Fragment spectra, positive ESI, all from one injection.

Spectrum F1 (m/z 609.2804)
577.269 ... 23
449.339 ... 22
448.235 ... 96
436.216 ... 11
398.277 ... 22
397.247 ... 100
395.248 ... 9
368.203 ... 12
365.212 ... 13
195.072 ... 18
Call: Tentatively Reserpine, COC(=O)C1C2CC3c4[nH]c5cc(OC)ccc5c4CCN3CC2CC(OC(=O)c2cc(OC)c(OC)c(OC)c2)C1OC or a related isomer (C33H40N2O9, [M+H]+). This scan alone may not settle the call. Estimated probability 0.65. Retention 16.9 min. Collision energy 35.
Fragment ions: 448.235 C24H34NO7+; 436.216 C26H30NO5+; 397.247 C24H33N2O3+; 395.248 C28H31N2+; 368.203 C26H26NO+; 365.212 C24H29O3+
Structure candidates for C33H40N2O9 [M+H]+, most likely first: Reserpine, COC(=O)C1C2CC3c4[nH]c5cc(OC)ccc5c4CCN3CC2CC(OC(=O)c2cc(OC)c(OC)c(OC)c2)C1OC 0.20; Methoserpidine, COC(=O)C1C2CC3c4[nH]c5ccc(OC)cc5c4CCN3CC2CC(OC(=O)c2cc(OC)c(OC)c(OC)c2)C1OC 0.06; not listed 0.74

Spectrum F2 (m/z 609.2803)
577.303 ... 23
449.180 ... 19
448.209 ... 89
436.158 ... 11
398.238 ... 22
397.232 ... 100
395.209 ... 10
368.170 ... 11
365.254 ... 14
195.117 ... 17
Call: Tentatively Reserpine, COC(=O)C1C2CC3c4[nH]c5cc(OC)ccc5c4CCN3CC2CC(OC(=O)c2cc(OC)c(OC)c(OC)c2)C1OC (C33H40N2O9, [M+H]+). This scan alone may not settle the call. Estimated probability 0.52. Retention 16.9 min. Collision energy 35.
Fragment ions: 449.180 C23H29O9+; 448.209 C27H30NO5+; 436.158 C21H26NO9+; 397.232 C20H33N2O6+; 368.170 C18H26NO7+; 195.117 C15H15+
Structure candidates for C33H40N2O9 [M+H]+, most likely first: Reserpine, COC(=O)C1C2CC3c4[nH]c5cc(OC)ccc5c4CCN3CC2CC(OC(=O)c2cc(OC)c(OC)c(OC)c2)C1OC 0.52; Methoserpidine, COC(=O)C1C2CC3c4[nH]c5ccc(OC)cc5c4CCN3CC2CC(OC(=O)c2cc(OC)c(OC)c(OC)c2)C1OC 0.12; not listed 0.36

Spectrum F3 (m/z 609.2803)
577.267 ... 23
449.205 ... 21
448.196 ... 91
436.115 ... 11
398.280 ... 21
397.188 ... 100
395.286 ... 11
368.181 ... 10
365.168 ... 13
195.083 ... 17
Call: [M+H]+ of C33H40N2O9; probably Reserpine, COC(=O)C1C2CC3c4[nH]c5cc(OC)ccc5c4CCN3CC2CC(OC(=O)c2cc(OC)c(OC)c(OC)c2)C1OC or a near isomer. This scan alone may not settle the call. Estimated probability 0.76. Retention 16.9 min. Collision energy 35.
Fragment ions: 449.205 C26H29N2O5+; 448.196 C23H30NO8+
Structure candidates for C33H40N2O9 [M+H]+, most likely first: Reserpine, COC(=O)C1C2CC3c4[nH]c5cc(OC)ccc5c4CCN3CC2CC(OC(=O)c2cc(OC)c(OC)c(OC)c2)C1OC 0.40; Methoserpidine, COC(=O)C1C2CC3c4[nH]c5ccc(OC)cc5c4CCN3CC2CC(OC(=O)c2cc(OC)c(OC)c(OC)c2)C1OC 0.14; not listed 0.46

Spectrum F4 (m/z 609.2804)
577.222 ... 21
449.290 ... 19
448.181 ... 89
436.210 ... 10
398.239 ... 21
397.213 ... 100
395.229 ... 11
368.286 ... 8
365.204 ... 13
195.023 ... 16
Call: Tentatively Reserpine, COC(=O)C1C2CC3c4[nH]c5cc(OC)ccc5c4CCN3CC2CC(OC(=O)c2cc(OC)c(OC)c(OC)c2)C1OC (C33H40N2O9, [M+H]+). Estimated probability 0.56. Retention 17.0 min. Collision energy 35.
Fragment ions: 436.210 C26H30NO5+
Structure candidates for C33H40N2O9 [M+H]+, most likely first: Reserpine, COC(=O)C1C2CC3c4[nH]c5cc(OC)ccc5c4CCN3CC2CC(OC(=O)c2cc(OC)c(OC)c(OC)c2)C1OC 0.56; Methoserpidine, COC(=O)C1C2CC3c4[nH]c5ccc(OC)cc5c4CCN3CC2CC(OC(=O)c2cc(OC)c(OC)c(OC)c2)C1OC 0.11; not listed 0.33

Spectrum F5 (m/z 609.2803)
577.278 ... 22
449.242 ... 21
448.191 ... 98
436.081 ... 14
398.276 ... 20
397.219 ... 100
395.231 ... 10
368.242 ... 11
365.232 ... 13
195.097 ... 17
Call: Ion formula probably C33H41N2O9+. Estimated probability 0.85. Retention 17.0 min. Collision energy 35.
Fragment ions: 449.242 C27H33N2O4+; 448.191 C30H26NO3+; 368.242 C20H34NO5+; 195.097 C6H15N2O5+

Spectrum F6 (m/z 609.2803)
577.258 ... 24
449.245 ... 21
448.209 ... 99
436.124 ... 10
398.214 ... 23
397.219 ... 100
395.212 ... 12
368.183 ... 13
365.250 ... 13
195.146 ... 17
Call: Ion formula probably C33H41N2O9+. Estimated probability 0.70. Retention 17.0 min. Collision energy 35.
Fragment ions: 577.258 C32H37N2O8+ loss of CH4O; 395.212 C27H27N2O+

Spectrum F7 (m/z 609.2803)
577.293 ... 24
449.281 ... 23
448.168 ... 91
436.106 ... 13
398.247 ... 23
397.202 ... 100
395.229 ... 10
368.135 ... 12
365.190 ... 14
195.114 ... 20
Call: Tentatively Reserpine, COC(=O)C1C2CC3c4[nH]c5cc(OC)ccc5c4CCN3CC2CC(OC(=O)c2cc(OC)c(OC)c(OC)c2)C1OC (C33H40N2O9, [M+H]+). This scan alone may not settle the call. Estimated probability 0.51. Retention 17.1 min. Collision energy 35.
Fragment ions: 449.281 C28H37N2O3+; 436.106 C23H18NO8+; 398.247 C28H32NO+; 397.202 C24H29O5+; 368.135 C17H22NO8+; 195.114 C10H15N2O2+
Structure candidates for C33H40N2O9 [M+H]+, most likely first: Reserpine, COC(=O)C1C2CC3c4[nH]c5cc(OC)ccc5c4CCN3CC2CC(OC(=O)c2cc(OC)c(OC)c(OC)c2)C1OC 0.51; Methoserpidine, COC(=O)C1C2CC3c4[nH]c5ccc(OC)cc5c4CCN3CC2CC(OC(=O)c2cc(OC)c(OC)c(OC)c2)C1OC 0.12; not listed 0.37

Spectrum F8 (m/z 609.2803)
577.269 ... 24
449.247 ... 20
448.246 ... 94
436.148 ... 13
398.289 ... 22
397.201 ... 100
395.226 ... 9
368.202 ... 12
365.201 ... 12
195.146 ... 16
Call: Tentatively Reserpine, COC(=O)C1C2CC3c4[nH]c5cc(OC)ccc5c4CCN3CC2CC(OC(=O)c2cc(OC)c(OC)c(OC)c2)C1OC (C33H40N2O9, [M+H]+). This scan alone may not settle the call. Estimated probability 0.51. Retention 17.1 min. Collision energy 35.
Fragment ions: 448.246 C28H34NO4+; 397.201 C24H29O5+; 368.202 C26H26NO+; 365.201 C26H25N2+
Structure candidates for C33H40N2O9 [M+H]+, most likely first: Reserpine, COC(=O)C1C2CC3c4[nH]c5cc(OC)ccc5c4CCN3CC2CC(OC(=O)c2cc(OC)c(OC)c(OC)c2)C1OC 0.51; Methoserpidine, COC(=O)C1C2CC3c4[nH]c5ccc(OC)cc5c4CCN3CC2CC(OC(=O)c2cc(OC)c(OC)c(OC)c2)C1OC 0.12; not listed 0.37

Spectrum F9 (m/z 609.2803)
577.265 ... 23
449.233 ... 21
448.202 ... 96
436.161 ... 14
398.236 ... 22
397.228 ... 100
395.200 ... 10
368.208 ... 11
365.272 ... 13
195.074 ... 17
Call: [M+H]+ of C33H40N2O9; probably Reserpine, COC(=O)C1C2CC3c4[nH]c5cc(OC)ccc5c4CCN3CC2CC(OC(=O)c2cc(OC)c(OC)c(OC)c2)C1OC or a near isomer. This scan alone may not settle the call. Estimated probability 0.73. Retention 17.1 min. Collision energy 35.
Fragment ions: 449.233 C28H33O5+; 436.161 C21H26NO9+; 397.228 C27H29N2O+; 368.208 C19H30NO6+
Structure candidates for C33H40N2O9 [M+H]+, most likely first: Reserpine, COC(=O)C1C2CC3c4[nH]c5cc(OC)ccc5c4CCN3CC2CC(OC(=O)c2cc(OC)c(OC)c(OC)c2)C1OC 0.40; Methoserpidine, COC(=O)C1C2CC3c4[nH]c5ccc(OC)cc5c4CCN3CC2CC(OC(=O)c2cc(OC)c(OC)c(OC)c2)C1OC 0.15; COC(=O)C1C2CC3c4[nH]c5cc(CO)ccc5c4CCN3CC2CC(OC(=O)c2cc(OC)c(OC)c(OC)c2)C1OC 0.03; not listed 0.42

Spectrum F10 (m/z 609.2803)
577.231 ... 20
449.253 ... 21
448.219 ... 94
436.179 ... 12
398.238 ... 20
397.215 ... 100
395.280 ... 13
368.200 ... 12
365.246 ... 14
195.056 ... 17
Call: Tentatively Reserpine, COC(=O)C1C2CC3c4[nH]c5cc(OC)ccc5c4CCN3CC2CC(OC(=O)c2cc(OC)c(OC)c(OC)c2)C1OC (C33H40N2O9, [M+H]+). Estimated probability 0.56. Retention 17.2 min. Collision energy 35.
Fragment ions: 436.179 C25H26NO6+; 368.200 C26H26NO+; 195.056 C12H7N2O+
Structure candidates for C33H40N2O9 [M+H]+, most likely first: Reserpine, COC(=O)C1C2CC3c4[nH]c5cc(OC)ccc5c4CCN3CC2CC(OC(=O)c2cc(OC)c(OC)c(OC)c2)C1OC 0.56; Methoserpidine, COC(=O)C1C2CC3c4[nH]c5ccc(OC)cc5c4CCN3CC2CC(OC(=O)c2cc(OC)c(OC)c(OC)c2)C1OC 0.06; not listed 0.38

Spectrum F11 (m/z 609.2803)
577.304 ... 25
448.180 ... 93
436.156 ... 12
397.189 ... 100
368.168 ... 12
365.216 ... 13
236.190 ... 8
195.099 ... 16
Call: [M+H]+ of C33H40N2O9; probably Reserpine, COC(=O)C1C2CC3c4[nH]c5cc(OC)ccc5c4CCN3CC2CC(OC(=O)c2cc(OC)c(OC)c(OC)c2)C1OC or a near isomer. This scan alone may not settle the call. Estimated probability 0.76. Retention 17.2 min. Collision energy 35.
Fragment ions: 448.180 C26H26NO6+; 436.156 C21H26NO9+; 365.216 C17H33O8+; 195.099 C6H15N2O5+
Structure candidates for C33H40N2O9 [M+H]+, most likely first: Reserpine, COC(=O)C1C2CC3c4[nH]c5cc(OC)ccc5c4CCN3CC2CC(OC(=O)c2cc(OC)c(OC)c(OC)c2)C1OC 0.40; Methoserpidine, COC(=O)C1C2CC3c4[nH]c5ccc(OC)cc5c4CCN3CC2CC(OC(=O)c2cc(OC)c(OC)c(OC)c2)C1OC 0.14; not listed 0.46

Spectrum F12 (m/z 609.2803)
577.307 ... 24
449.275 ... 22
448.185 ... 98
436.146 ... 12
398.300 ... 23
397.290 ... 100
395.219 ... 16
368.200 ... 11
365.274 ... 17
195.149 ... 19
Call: [M+H]+ of C33H40N2O9; probably Reserpine, COC(=O)C1C2CC3c4[nH]c5cc(OC)ccc5c4CCN3CC2CC(OC(=O)c2cc(OC)c(OC)c(OC)c2)C1OC or a near isomer. This scan alone may not settle the call. Estimated probability 0.76. Retention 17.2 min. Collision energy 35.
Fragment ions: 397.290 C30H37+; 368.200 C26H26NO+; 195.149 C11H19N2O+
Structure candidates for C33H40N2O9 [M+H]+, most likely first: Reserpine, COC(=O)C1C2CC3c4[nH]c5cc(OC)ccc5c4CCN3CC2CC(OC(=O)c2cc(OC)c(OC)c(OC)c2)C1OC 0.40; Methoserpidine, COC(=O)C1C2CC3c4[nH]c5ccc(OC)cc5c4CCN3CC2CC(OC(=O)c2cc(OC)c(OC)c(OC)c2)C1OC 0.14; not listed 0.46

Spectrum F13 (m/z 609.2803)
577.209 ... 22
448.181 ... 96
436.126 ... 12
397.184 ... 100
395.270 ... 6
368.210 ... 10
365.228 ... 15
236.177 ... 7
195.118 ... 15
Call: [M+H]+ of C33H40N2O9; probably Reserpine, COC(=O)C1C2CC3c4[nH]c5cc(OC)ccc5c4CCN3CC2CC(OC(=O)c2cc(OC)c(OC)c(OC)c2)C1OC or a near isomer. This scan alone may not settle the call. Estimated probability 0.74. Retention 17.2 min. Collision energy 35.
Fragment ions: 195.118 C15H15+
Structure candidates for C33H40N2O9 [M+H]+, most likely first: Reserpine, COC(=O)C1C2CC3c4[nH]c5cc(OC)ccc5c4CCN3CC2CC(OC(=O)c2cc(OC)c(OC)c(OC)c2)C1OC 0.40; Methoserpidine, COC(=O)C1C2CC3c4[nH]c5ccc(OC)cc5c4CCN3CC2CC(OC(=O)c2cc(OC)c(OC)c(OC)c2)C1OC 0.14; not listed 0.46

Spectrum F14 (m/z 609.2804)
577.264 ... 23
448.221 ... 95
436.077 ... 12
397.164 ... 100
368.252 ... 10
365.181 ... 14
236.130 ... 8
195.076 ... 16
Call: [M+H]+ of C33H40N2O9; probably Reserpine, COC(=O)C1C2CC3c4[nH]c5cc(OC)ccc5c4CCN3CC2CC(OC(=O)c2cc(OC)c(OC)c(OC)c2)C1OC or a near isomer. This scan alone may not settle the call. Estimated probability 0.74. Retention 17.4 min. Collision energy 35.
Fragment ions: 365.181 C16H29O9+; 195.076 C9H11N2O3+
Structure candidates for C33H40N2O9 [M+H]+, most likely first: Reserpine, COC(=O)C1C2CC3c4[nH]c5cc(OC)ccc5c4CCN3CC2CC(OC(=O)c2cc(OC)c(OC)c(OC)c2)C1OC 0.39; Methoserpidine, COC(=O)C1C2CC3c4[nH]c5ccc(OC)cc5c4CCN3CC2CC(OC(=O)c2cc(OC)c(OC)c(OC)c2)C1OC 0.11; not listed 0.50

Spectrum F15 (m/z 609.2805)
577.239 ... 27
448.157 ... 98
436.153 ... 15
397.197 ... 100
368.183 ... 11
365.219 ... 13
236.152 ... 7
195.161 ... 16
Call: Tentatively Reserpine, COC(=O)C1C2CC3c4[nH]c5cc(OC)ccc5c4CCN3CC2CC(OC(=O)c2cc(OC)c(OC)c(OC)c2)C1OC (C33H40N2O9, [M+H]+). This scan alone may not settle the call. Estimated probability 0.57. Retention 17.4 min. Collision energy 35.
Fragment ions: 448.157 C22H26NO9+
Structure candidates for C33H40N2O9 [M+H]+, most likely first: Reserpine, COC(=O)C1C2CC3c4[nH]c5cc(OC)ccc5c4CCN3CC2CC(OC(=O)c2cc(OC)c(OC)c(OC)c2)C1OC 0.57; Methoserpidine, COC(=O)C1C2CC3c4[nH]c5ccc(OC)cc5c4CCN3CC2CC(OC(=O)c2cc(OC)c(OC)c(OC)c2)C1OC 0.17; not listed 0.26

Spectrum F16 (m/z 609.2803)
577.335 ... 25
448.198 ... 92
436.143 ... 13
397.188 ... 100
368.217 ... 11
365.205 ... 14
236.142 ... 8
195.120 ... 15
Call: Tentatively Reserpine, COC(=O)C1C2CC3c4[nH]c5cc(OC)ccc5c4CCN3CC2CC(OC(=O)c2cc(OC)c(OC)c(OC)c2)C1OC (C33H40N2O9, [M+H]+). This scan alone may not settle the call. Estimated probability 0.51. Retention 17.5 min. Collision energy 35.
Fragment ions: 448.198 C23H30NO8+; 436.143 C24H22NO7+; 365.205 C19H29N2O5+; 236.142 C17H18N+
Structure candidates for C33H40N2O9 [M+H]+, most likely first: Reserpine, COC(=O)C1C2CC3c4[nH]c5cc(OC)ccc5c4CCN3CC2CC(OC(=O)c2cc(OC)c(OC)c(OC)c2)C1OC 0.51; Methoserpidine, COC(=O)C1C2CC3c4[nH]c5ccc(OC)cc5c4CCN3CC2CC(OC(=O)c2cc(OC)c(OC)c(OC)c2)C1OC 0.13; not listed 0.36

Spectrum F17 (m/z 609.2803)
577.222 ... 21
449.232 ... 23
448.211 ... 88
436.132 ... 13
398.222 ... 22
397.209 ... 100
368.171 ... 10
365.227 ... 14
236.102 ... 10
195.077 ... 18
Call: Ion formula probably C33H41N2O9+. Estimated probability 0.68. Retention 17.5 min. Collision energy 35.
Fragment ions: 448.211 C27H30NO5+; 368.171 C18H26NO7+; 195.077 C9H11N2O3+
Structure candidates for C33H40N2O9 [M+H]+, most likely first: Reserpine, COC(=O)C1C2CC3c4[nH]c5cc(OC)ccc5c4CCN3CC2CC(OC(=O)c2cc(OC)c(OC)c(OC)c2)C1OC 0.30; Methoserpidine, COC(=O)C1C2CC3c4[nH]c5ccc(OC)cc5c4CCN3CC2CC(OC(=O)c2cc(OC)c(OC)c(OC)c2)C1OC 0.19; not listed 0.51

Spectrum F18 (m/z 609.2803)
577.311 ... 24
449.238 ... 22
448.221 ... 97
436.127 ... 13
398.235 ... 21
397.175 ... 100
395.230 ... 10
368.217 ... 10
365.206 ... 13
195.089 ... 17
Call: Ion formula probably C33H41N2O9+. This scan alone may not settle the call. Estimated probability 0.83. Retention 17.6 min. Collision energy 35.
Fragment ions: 397.175 C22H25N2O5+; 365.206 C19H29N2O5+
Structure candidates for C33H40N2O9 [M+H]+, most likely first: Reserpine, COC(=O)C1C2CC3c4[nH]c5cc(OC)ccc5c4CCN3CC2CC(OC(=O)c2cc(OC)c(OC)c(OC)c2)C1OC 0.23; Methoserpidine, COC(=O)C1C2CC3c4[nH]c5ccc(OC)cc5c4CCN3CC2CC(OC(=O)c2cc(OC)c(OC)c(OC)c2)C1OC 0.16; COC(=O)C1C2CC3c4[nH]c5cc(CO)ccc5c4CCN3CC2CC(OC(=O)c2cc(OC)c(OC)c(OC)c2)C1OC 0.03; not listed 0.58

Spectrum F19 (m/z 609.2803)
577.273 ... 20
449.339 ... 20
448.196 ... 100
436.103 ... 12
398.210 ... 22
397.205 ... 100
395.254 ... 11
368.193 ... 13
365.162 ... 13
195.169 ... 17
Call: Tentatively Reserpine, COC(=O)C1C2CC3c4[nH]c5cc(OC)ccc5c4CCN3CC2CC(OC(=O)c2cc(OC)c(OC)c(OC)c2)C1OC or a related isomer (C33H40N2O9, [M+H]+). Estimated probability 0.52. Retention 17.6 min. Collision energy 35.
Fragment ions: 448.196 C23H30NO8+; 436.103 C23H18NO8+; 395.254 C21H35N2O5+; 368.193 C15H30NO9+
Structure candidates for C33H40N2O9 [M+H]+, most likely first: Reserpine, COC(=O)C1C2CC3c4[nH]c5cc(OC)ccc5c4CCN3CC2CC(OC(=O)c2cc(OC)c(OC)c(OC)c2)C1OC 0.32; Methoserpidine, COC(=O)C1C2CC3c4[nH]c5ccc(OC)cc5c4CCN3CC2CC(OC(=O)c2cc(OC)c(OC)c(OC)c2)C1OC 0.22; COC(=O)C1C2CC3c4[nH]c5cc(CO)ccc5c4CCN3CC2CC(OC(=O)c2cc(OC)c(OC)c(OC)c2)C1OC 0.04; not listed 0.42

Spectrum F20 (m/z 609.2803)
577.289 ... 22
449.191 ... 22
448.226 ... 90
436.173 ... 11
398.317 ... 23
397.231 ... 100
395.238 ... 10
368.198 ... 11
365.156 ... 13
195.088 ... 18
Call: Ion formula probably C33H41N2O9+. This scan alone may not settle the call. Estimated probability 0.83. Retention 17.6 min. Collision energy 35.
Fragment ions: 449.191 C22H29N2O8+; 448.226 C31H30NO2+; 195.088 C7H15O6+
Structure candidates for C33H40N2O9 [M+H]+, most likely first: Reserpine, COC(=O)C1C2CC3c4[nH]c5cc(OC)ccc5c4CCN3CC2CC(OC(=O)c2cc(OC)c(OC)c(OC)c2)C1OC 0.23; Methoserpidine, COC(=O)C1C2CC3c4[nH]c5ccc(OC)cc5c4CCN3CC2CC(OC(=O)c2cc(OC)c(OC)c(OC)c2)C1OC 0.16; COC(=O)C1C2CC3c4[nH]c5cc(CO)ccc5c4CCN3CC2CC(OC(=O)c2cc(OC)c(OC)c(OC)c2)C1OC 0.03; not listed 0.58

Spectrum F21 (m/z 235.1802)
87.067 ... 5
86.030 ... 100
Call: Ion formula probably C14H23N2O+. Some main peaks are unassigned, so the spectrum may be mixed. Retention 17.6 min. Collision energy 35.

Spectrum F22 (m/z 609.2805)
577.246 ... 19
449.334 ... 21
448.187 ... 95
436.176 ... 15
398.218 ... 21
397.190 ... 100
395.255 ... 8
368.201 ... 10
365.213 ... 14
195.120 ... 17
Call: Tentatively Reserpine, COC(=O)C1C2CC3c4[nH]c5cc(OC)ccc5c4CCN3CC2CC(OC(=O)c2cc(OC)c(OC)c(OC)c2)C1OC (C33H40N2O9, [M+H]+). This scan alone may not settle the call. Estimated probability 0.52. Retention 17.7 min. Collision energy 35.
Fragment ions: 436.176 C25H26NO6+; 398.218 C20H32NO7+; 397.190 C26H25N2O2+; 368.201 C26H26NO+; 365.213 C24H29O3+
Structure candidates for C33H40N2O9 [M+H]+, most likely first: Reserpine, COC(=O)C1C2CC3c4[nH]c5cc(OC)ccc5c4CCN3CC2CC(OC(=O)c2cc(OC)c(OC)c(OC)c2)C1OC 0.52; Methoserpidine, COC(=O)C1C2CC3c4[nH]c5ccc(OC)cc5c4CCN3CC2CC(OC(=O)c2cc(OC)c(OC)c(OC)c2)C1OC 0.16; not listed 0.32

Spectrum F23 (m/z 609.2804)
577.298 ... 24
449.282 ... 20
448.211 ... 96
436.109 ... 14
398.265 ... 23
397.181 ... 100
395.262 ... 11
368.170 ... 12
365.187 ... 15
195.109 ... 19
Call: Ion formula probably C33H41N2O9+. This scan alone may not settle the call. Estimated probability 0.83. Retention 17.7 min. Collision energy 35.
Fragment ions: 449.282 C28H37N2O3+; 448.211 C27H30NO5+; 397.181 C27H25O3+; 368.170 C18H26NO7+
Structure candidates for C33H40N2O9 [M+H]+, most likely first: Reserpine, COC(=O)C1C2CC3c4[nH]c5cc(OC)ccc5c4CCN3CC2CC(OC(=O)c2cc(OC)c(OC)c(OC)c2)C1OC 0.23; Methoserpidine, COC(=O)C1C2CC3c4[nH]c5ccc(OC)cc5c4CCN3CC2CC(OC(=O)c2cc(OC)c(OC)c(OC)c2)C1OC 0.16; COC(=O)C1C2CC3c4[nH]c5cc(CO)ccc5c4CCN3CC2CC(OC(=O)c2cc(OC)c(OC)c(OC)c2)C1OC 0.03; not listed 0.58

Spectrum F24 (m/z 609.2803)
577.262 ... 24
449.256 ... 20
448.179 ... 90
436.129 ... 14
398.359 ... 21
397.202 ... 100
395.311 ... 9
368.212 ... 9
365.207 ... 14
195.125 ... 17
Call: Tentatively Reserpine, COC(=O)C1C2CC3c4[nH]c5cc(OC)ccc5c4CCN3CC2CC(OC(=O)c2cc(OC)c(OC)c(OC)c2)C1OC (C33H40N2O9, [M+H]+). This scan alone may not settle the call. Estimated probability 0.52. Retention 17.7 min. Collision energy 35.
Fragment ions: 448.179 C26H26NO6+; 397.202 C24H29O5+; 365.207 C19H29N2O5+
Structure candidates for C33H40N2O9 [M+H]+, most likely first: Reserpine, COC(=O)C1C2CC3c4[nH]c5cc(OC)ccc5c4CCN3CC2CC(OC(=O)c2cc(OC)c(OC)c(OC)c2)C1OC 0.52; Methoserpidine, COC(=O)C1C2CC3c4[nH]c5ccc(OC)cc5c4CCN3CC2CC(OC(=O)c2cc(OC)c(OC)c(OC)c2)C1OC 0.16; not listed 0.32

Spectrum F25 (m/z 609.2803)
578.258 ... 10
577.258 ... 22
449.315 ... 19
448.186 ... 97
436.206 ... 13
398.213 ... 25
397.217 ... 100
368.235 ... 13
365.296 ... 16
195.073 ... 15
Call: Ion formula probably C33H41N2O9+. Estimated probability 0.90. Retention 17.7 min. Collision energy 35.
Fragment ions: 577.258 C32H37N2O8+ loss of CH4O; 365.296 C25H37N2+

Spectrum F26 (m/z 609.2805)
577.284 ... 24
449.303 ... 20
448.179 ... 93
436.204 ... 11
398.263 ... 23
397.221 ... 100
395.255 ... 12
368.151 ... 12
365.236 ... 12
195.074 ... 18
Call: Tentatively Reserpine, COC(=O)C1C2CC3c4[nH]c5cc(OC)ccc5c4CCN3CC2CC(OC(=O)c2cc(OC)c(OC)c(OC)c2)C1OC (C33H40N2O9, [M+H]+). This scan alone may not settle the call. Estimated probability 0.52. Retention 17.8 min. Collision energy 35.
Fragment ions: 449.303 C30H41O3+; 448.179 C26H26NO6+; 368.151 C21H22NO5+
Structure candidates for C33H40N2O9 [M+H]+, most likely first: Reserpine, COC(=O)C1C2CC3c4[nH]c5cc(OC)ccc5c4CCN3CC2CC(OC(=O)c2cc(OC)c(OC)c(OC)c2)C1OC 0.52; Methoserpidine, COC(=O)C1C2CC3c4[nH]c5ccc(OC)cc5c4CCN3CC2CC(OC(=O)c2cc(OC)c(OC)c(OC)c2)C1OC 0.11; not listed 0.37

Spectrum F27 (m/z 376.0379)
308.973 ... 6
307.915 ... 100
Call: Likely inorganic or metal-containing ion. This scan alone may not settle the call. Estimated probability 0.78. Retention 17.8 min. Collision energy 35.

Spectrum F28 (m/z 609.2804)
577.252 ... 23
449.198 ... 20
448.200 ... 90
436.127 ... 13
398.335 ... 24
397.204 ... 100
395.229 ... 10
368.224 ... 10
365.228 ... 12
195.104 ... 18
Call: Tentatively Reserpine, COC(=O)C1C2CC3c4[nH]c5cc(OC)ccc5c4CCN3CC2CC(OC(=O)c2cc(OC)c(OC)c(OC)c2)C1OC (C33H40N2O9, [M+H]+). Estimated probability 0.56. Retention 17.8 min. Collision energy 35.
Fragment ions: 577.252 C32H37N2O8+ loss of CH4O; 449.198 C27H29O6+
Structure candidates for C33H40N2O9 [M+H]+, most likely first: Reserpine, COC(=O)C1C2CC3c4[nH]c5cc(OC)ccc5c4CCN3CC2CC(OC(=O)c2cc(OC)c(OC)c(OC)c2)C1OC 0.56; Methoserpidine, COC(=O)C1C2CC3c4[nH]c5ccc(OC)cc5c4CCN3CC2CC(OC(=O)c2cc(OC)c(OC)c(OC)c2)C1OC 0.15; not listed 0.29

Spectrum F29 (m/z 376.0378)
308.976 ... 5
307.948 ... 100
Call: Likely inorganic or metal-containing ion. This scan alone may not settle the call. Estimated probability 0.78. Retention 17.8 min. Collision energy 35.

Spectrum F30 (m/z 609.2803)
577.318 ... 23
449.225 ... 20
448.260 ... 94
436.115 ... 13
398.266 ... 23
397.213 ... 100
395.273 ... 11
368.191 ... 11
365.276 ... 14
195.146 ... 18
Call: Tentatively Reserpine, COC(=O)C1C2CC3c4[nH]c5cc(OC)ccc5c4CCN3CC2CC(OC(=O)c2cc(OC)c(OC)c(OC)c2)C1OC (C33H40N2O9, [M+H]+). Class: Corynanthean-type alkaloids. Estimated probability 0.56. Retention 17.8 min. Collision energy 35.
Fragment ions: 368.191 C15H30NO9+
Structure candidates for C33H40N2O9 [M+H]+, most likely first: Reserpine, COC(=O)C1C2CC3c4[nH]c5cc(OC)ccc5c4CCN3CC2CC(OC(=O)c2cc(OC)c(OC)c(OC)c2)C1OC 0.56; Methoserpidine, COC(=O)C1C2CC3c4[nH]c5ccc(OC)cc5c4CCN3CC2CC(OC(=O)c2cc(OC)c(OC)c(OC)c2)C1OC 0.06; not listed 0.38

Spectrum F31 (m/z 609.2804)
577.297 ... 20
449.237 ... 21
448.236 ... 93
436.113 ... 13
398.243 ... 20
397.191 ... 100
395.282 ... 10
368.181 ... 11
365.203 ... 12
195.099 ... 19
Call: [M+H]+ of C33H40N2O9; probably Reserpine, COC(=O)C1C2CC3c4[nH]c5cc(OC)ccc5c4CCN3CC2CC(OC(=O)c2cc(OC)c(OC)c(OC)c2)C1OC or a near isomer. This scan alone may not settle the call. Estimated probability 0.81. Retention 17.9 min. Collision energy 35.
Fragment ions: 365.203 C26H25N2+; 195.099 C6H15N2O5+
Structure candidates for C33H40N2O9 [M+H]+, most likely first: Reserpine, COC(=O)C1C2CC3c4[nH]c5cc(OC)ccc5c4CCN3CC2CC(OC(=O)c2cc(OC)c(OC)c(OC)c2)C1OC 0.40; Methoserpidine, COC(=O)C1C2CC3c4[nH]c5ccc(OC)cc5c4CCN3CC2CC(OC(=O)c2cc(OC)c(OC)c(OC)c2)C1OC 0.19; COc1ccc2c3c([nH]c2c1)C1CC2C(CC(OC(=O)c4cc(OC)c(OC)c(OC)c4)C(OC)C2OC(C)=O)CN1CC3 0.03; not listed 0.38

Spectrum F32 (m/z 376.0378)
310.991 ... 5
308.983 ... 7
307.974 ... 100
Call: Likely inorganic or metal-containing ion. Estimated probability 0.80. Retention 17.9 min. Collision energy 35.

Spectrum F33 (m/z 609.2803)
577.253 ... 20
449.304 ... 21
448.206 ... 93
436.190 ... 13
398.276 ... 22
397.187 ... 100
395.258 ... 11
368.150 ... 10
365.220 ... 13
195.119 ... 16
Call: Tentatively Reserpine, COC(=O)C1C2CC3c4[nH]c5cc(OC)ccc5c4CCN3CC2CC(OC(=O)c2cc(OC)c(OC)c(OC)c2)C1OC (C33H40N2O9, [M+H]+). This scan alone may not settle the call. Estimated probability 0.66. Retention 17.9 min. Collision energy 35.
Fragment ions: 577.253 C32H37N2O8+ loss of CH4O; 449.304 C30H41O3+; 395.258 C26H35O3+; 368.150 C21H22NO5+
Structure candidates for C33H40N2O9 [M+H]+, most likely first: Reserpine, COC(=O)C1C2CC3c4[nH]c5cc(OC)ccc5c4CCN3CC2CC(OC(=O)c2cc(OC)c(OC)c(OC)c2)C1OC 0.66; Methoserpidine, COC(=O)C1C2CC3c4[nH]c5ccc(OC)cc5c4CCN3CC2CC(OC(=O)c2cc(OC)c(OC)c(OC)c2)C1OC 0.14; COC(=O)C1C(OC)C(OC(=O)c2cc(OC)c(OC)c(OC)c2)CC2CCN3CCc4c([nH]c5cc(OC)ccc45)C3C21 0.03; not listed 0.17

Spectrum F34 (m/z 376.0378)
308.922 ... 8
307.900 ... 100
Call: Likely inorganic or metal-containing ion. This scan alone may not settle the call. Estimated probability 0.78. Retention 17.9 min. Collision energy 35.

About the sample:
Organism listed for the study: Cucurbita maxima
Instrument: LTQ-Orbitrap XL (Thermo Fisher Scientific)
Sample: organism: Cucurbita maxima; treatment: boiled; tissue: fruit; isolate: KDRI2022_SE67_CM0001
Project: LC-MS analysis of boiled squash
Accession: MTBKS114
